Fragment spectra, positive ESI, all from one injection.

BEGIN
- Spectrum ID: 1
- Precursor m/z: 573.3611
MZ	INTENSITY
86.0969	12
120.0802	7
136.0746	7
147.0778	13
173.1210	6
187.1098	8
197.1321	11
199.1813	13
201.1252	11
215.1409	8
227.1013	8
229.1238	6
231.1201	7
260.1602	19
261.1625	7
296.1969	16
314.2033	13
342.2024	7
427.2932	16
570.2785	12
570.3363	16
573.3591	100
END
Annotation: Fragments with one fitting formula: 86.0969 C5H12N+. Possible markers: 86.0969 (leucine or isoleucine immonium). RT = 184 s

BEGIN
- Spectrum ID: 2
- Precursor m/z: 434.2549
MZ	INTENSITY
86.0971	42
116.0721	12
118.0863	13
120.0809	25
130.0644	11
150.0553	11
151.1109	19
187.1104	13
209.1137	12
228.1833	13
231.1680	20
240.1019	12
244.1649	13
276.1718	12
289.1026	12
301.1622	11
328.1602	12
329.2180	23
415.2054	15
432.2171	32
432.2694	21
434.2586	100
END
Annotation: Fragments with one fitting formula: 118.0863 C5H12NO2+, 116.0721 C5H10NO2+, 86.0971 C5H12N+. Possible markers: 86.0971 (leucine or isoleucine immonium). RT = 184 s

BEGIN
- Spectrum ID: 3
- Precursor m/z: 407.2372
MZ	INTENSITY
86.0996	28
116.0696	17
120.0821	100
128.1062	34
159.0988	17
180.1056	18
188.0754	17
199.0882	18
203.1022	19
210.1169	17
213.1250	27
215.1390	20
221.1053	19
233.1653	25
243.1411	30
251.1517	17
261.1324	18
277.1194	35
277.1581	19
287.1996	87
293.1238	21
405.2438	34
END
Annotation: Fragments with one fitting formula: 120.0821 C8H10N+, 116.0696 C5H10NO2+. Possible markers: 120.0821 (phenylalanine immonium). RT = 185 s

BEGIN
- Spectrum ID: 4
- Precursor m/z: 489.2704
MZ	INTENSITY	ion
86.0965	55	C5H12N+
116.0743	37
120.0815	89	C8H10N+
129.1061	30
136.0732	33
145.0627	48
183.1527	43
186.0919	27	C12H12NO+
198.1141	27	C10H16NO3+
211.1113	30
211.1572	31	C10H19N4O+
213.1229	55
235.1492	29
263.1403	42
264.1518	28	C17H18N3+
372.1945	31
376.1732	58
378.1864	30	C18H29NNaO6+
486.2732	33
487.2145	50
487.2740	31
489.2740	100	C23H38N4NaO6+ (precursor)
END
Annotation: Tentative composition C23H38N4NaO6+. This ion alone may not settle the call. (p = 0.84). RT = 185 s

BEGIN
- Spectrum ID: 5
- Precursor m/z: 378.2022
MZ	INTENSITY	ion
84.0801	6	C5H10N+
86.0971	14	C5H12N+
116.0713	9	C5H10NO2+
120.0814	6	C8H10N+
126.1272	5	C8H16N+
132.1043	6
138.0510	9
159.0938	6	C10H11N2+
169.1032	7	C13H13+
180.0981	5	C5H14N3O4+
216.1121	7	C10H15N3NaO+
217.1309	6	C11H18N2NaO+
229.1571	21
233.1382	6	C11H21O5+
261.1612	6
281.1438	9
303.1698	7	C15H24N2NaO3+
331.1676	9	C16H24N2NaO4+
350.2016	5
376.1837	13
376.2231	29
378.2015	100	C17H29N3NaO5+ (precursor)
END
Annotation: Tentative composition C17H29N3NaO5+. This ion alone may not settle the call. (p = 0.76). RT = 186 s

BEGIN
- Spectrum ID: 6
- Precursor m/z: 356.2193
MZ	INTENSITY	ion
86.0961	10	C5H12N+
116.0705	100	C5H10NO2+
118.0760	5
127.0586	5
134.0970	5	C9H12N+
181.1266	6
186.0783	5	C8H12NO4+
197.1266	5
199.1816	12	C11H23N2O+
210.1339	4
213.1585	6	C11H21N2O2+
215.1197	10
227.0228	5
227.1233	4
227.1760	20	C12H23N2O2+
241.1568	19	C12H21N2O3+
245.1862	5	C12H25N2O3+
265.2556	5
285.0992	5
339.3014	5
348.1667	5
356.2151	18
END
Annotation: C17H30N3O5+; most likely C17H29N3O5 as [M+H]+. No structure assigned. A better scan would help confirm this. (p = 0.74). RT = 187 s.
Structure candidates for C17H29N3O5 [M+H]+, most likely first: 0.11 CCCNC1OC1C(=O)NC(C(=O)N1CCCC1C(=O)O)C(C)CC | 0.04 CCCNC(=O)C1OC1NC(C(=O)N1CCCC1C(=O)O)C(C)CC | 0.85 not listed

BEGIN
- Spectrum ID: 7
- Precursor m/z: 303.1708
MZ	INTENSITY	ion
86.0959	25	C5H12N+
97.0817	6
114.0369	5
120.0795	6
121.0884	5
121.1216	6
124.0766	15	C7H10NO+
132.0104	5
132.1022	7	C6H14NO2+
134.0971	9	C9H12N+
138.0956	7
140.0719	6	C7H10NO2+
175.0410	6	C10H7O3+
180.1017	100	C10H14NO2+
181.1057	23
191.1051	7
197.1050	8
201.1142	6
285.1313	5
288.1270	5
293.6806	7
303.1706	38	C17H23N2O3+ (precursor)
END
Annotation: Tentative composition C17H23N2O3+. (p = 0.57). RT = 187 s

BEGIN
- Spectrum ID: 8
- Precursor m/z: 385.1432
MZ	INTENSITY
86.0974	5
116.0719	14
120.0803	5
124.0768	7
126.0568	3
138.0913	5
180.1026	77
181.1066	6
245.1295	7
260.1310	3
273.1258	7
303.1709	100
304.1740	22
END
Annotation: Fragments with one fitting formula: 116.0719 C5H10NO2+, 86.0974 C5H12N+. Tentative formulas, best first: C17H25N2O6S+ (score 0.14, explains 89%). RT = 188 s

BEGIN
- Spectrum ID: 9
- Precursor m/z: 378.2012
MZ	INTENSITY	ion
86.0979	29	C5H12N+
116.0723	44	C5H10NO2+
120.0794	56	C6H11NNa+
148.0640	9
187.0929	10
199.1150	10
211.1438	10
218.0971	9
229.1557	14
233.1124	10
235.1635	13
244.1216	9
281.1437	21
288.1090	10
314.6957	10
358.1718	9
359.1912	11
361.2360	13
376.1358	10
376.1723	12
376.2243	35
378.2008	100	C17H29N3NaO5+ (precursor)
END
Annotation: C17H29N3NaO5+; most likely C17H29N3O5 as [M+Na]+. No structure assigned. This ion alone may not settle the call. (p = 0.74). RT = 188 s

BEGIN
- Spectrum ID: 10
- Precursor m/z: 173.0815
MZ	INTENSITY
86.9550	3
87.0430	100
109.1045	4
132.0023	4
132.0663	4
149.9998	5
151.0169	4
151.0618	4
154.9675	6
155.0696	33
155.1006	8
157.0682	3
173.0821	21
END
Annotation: Possibly a dimer of the ion at 87.0430. Tentative formulas, best first: C8H13O4+ (score 0.86, explains 36%). If right, neutral C8H12O4, [M+H]+. Assuming C8H13O4+: fragments: 155.0696 C8H11O3+, 87.0430 C4H7O2+. RT = 189 s

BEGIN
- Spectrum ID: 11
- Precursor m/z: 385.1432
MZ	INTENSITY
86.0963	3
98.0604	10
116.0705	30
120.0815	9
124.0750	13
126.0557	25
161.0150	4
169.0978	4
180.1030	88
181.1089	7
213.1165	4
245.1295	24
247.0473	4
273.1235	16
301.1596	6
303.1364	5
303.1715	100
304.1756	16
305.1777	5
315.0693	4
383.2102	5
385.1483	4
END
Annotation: Fragments with one fitting formula: 120.0815 C8H10N+, 116.0705 C5H10NO2+. RT = 189 s

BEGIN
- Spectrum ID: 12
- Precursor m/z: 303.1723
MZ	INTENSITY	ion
75.0251	8
75.9588	9
80.0510	8	C5H6N+
105.0436	7	C6H5N2+
121.0942	9
125.0793	13
131.0850	13	C10H11+
133.0639	14	C9H9O+
138.0927	13	C8H12NO+
172.0723	10
180.1014	100	C10H14NO2+
198.1202	7
227.1567	8	C15H19N2+
229.0922	7
231.1387	8	C15H19O2+
258.0899	8
280.0826	7
286.1831	13
287.2083	7
288.1263	7
301.1605	18
303.1749	37	C17H23N2O3+ (precursor)
END
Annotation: C17H23N2O3+; most likely C17H22N2O3 as [M+H]+. No structure assigned. A better scan would help confirm this. (p = 0.78). RT = 189 s

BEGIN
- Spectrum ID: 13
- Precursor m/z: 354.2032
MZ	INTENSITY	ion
84.0462	8	C4H6NO+
84.0820	10	C5H10N+
86.0959	8	C5H12N+
116.0710	48	C5H10NO2+
120.0816	11	C8H10N+
134.0961	100	C9H12N+
135.0997	12
151.1212	9
182.0510	15
208.0311	14
213.1231	9	C10H17N2O3+
218.1421	7
221.1654	8	C13H21N2O+
223.1061	27
229.1658	9
241.1230	30	C16H17O2+
241.1544	14	C12H21N2O3+
259.0810	8
272.0538	7
308.1932	7
337.2129	11
354.2022	60	C17H28N3O5+ (precursor)
END
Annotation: C17H28N3O5+; most likely C17H27N3O5 as [M+H]+. No structure assigned. A better scan would help confirm this. (p = 0.87). RT = 189 s.
Structure candidates for C17H27N3O5 [M+H]+, most likely first: 0.10 CCC(C)C(NC(=O)C1CCCN1C=O)C(=O)N1CCCC1C(=O)O (in silico) | 0.05 CC(C)CC(NC(=O)C1CCCN1C=O)C(=O)N1CCCC1C(=O)O (in silico) | 0.85 not listed

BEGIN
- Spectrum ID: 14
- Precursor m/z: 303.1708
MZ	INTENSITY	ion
95.0854	7	C7H11+
116.0668	11
124.0750	19	C7H10NO+
125.0803	6
142.1176	8
145.1021	8	C11H13+
162.0922	8	C10H12NO+
171.1210	5
180.1034	100	C10H14NO2+
181.1072	15
183.0940	5	C12H11N2+
209.1159	8	C12H17O3+
211.1075	7	C10H15N2O3+
220.1384	8
245.1259	6
258.1143	7	C15H16NO3+
283.1156	6
284.1526	7
287.1310	8
290.0984	6
301.2003	5
303.1695	45	C17H23N2O3+ (precursor)
END
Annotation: Tentative composition C17H23N2O3+. (p = 0.86). RT = 191 s

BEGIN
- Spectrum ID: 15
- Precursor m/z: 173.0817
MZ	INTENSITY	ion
84.9612	6
87.0441	100	C4H7O2+
100.9389	5
105.0490	6
106.9881	7
109.1023	7
128.0389	6
132.0025	4
133.1037	6
149.0139	4
149.9269	3
150.0166	15
153.9520	4
155.0724	15	C8H11O3+
173.0811	26	C8H13O4+ (precursor)
END
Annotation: Tentative composition C8H13O4+. (p = 0.54). RT = 191 s

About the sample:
Sample origin: Mus musculus
Mass spectrometer: maXis
Run details: treatment: high-fat diet; strain: B6; antibiotics: none; time: 6 months; genotype: Cd8a knockout; health: FVB NASH driven HCC, CD8ko; material: feces; method: reverse phase C18, ESI positive, maXis Impact HD; extract: ethanol-water (9:1)
Project: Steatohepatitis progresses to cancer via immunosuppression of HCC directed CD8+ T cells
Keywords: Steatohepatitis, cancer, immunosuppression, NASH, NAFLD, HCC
